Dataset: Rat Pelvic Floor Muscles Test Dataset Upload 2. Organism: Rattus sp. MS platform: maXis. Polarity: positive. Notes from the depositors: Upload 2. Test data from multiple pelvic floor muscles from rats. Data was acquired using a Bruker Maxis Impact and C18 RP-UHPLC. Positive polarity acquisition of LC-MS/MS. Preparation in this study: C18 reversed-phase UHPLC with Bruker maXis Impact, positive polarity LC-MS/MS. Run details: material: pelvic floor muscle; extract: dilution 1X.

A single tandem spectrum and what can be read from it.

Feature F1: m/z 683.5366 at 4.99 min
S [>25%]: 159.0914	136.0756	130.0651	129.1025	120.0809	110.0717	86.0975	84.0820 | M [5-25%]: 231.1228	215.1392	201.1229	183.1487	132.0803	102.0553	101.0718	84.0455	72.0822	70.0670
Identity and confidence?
Fragments with one fitting formula: 159.0914 C10H11N2+, 136.0756 C8H10NO+, 130.0651 C9H8N+, 129.1025 C6H13N2O+, 120.0809 C8H10N+, 110.0717 C5H8N3+, 102.0553 C4H8NO2+. Often a marker: 159.0914 (tryptophan immonium), 136.0756 (tyrosine immonium), 130.0651 (indole methylene); isomers are possible. No confident formula. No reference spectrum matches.
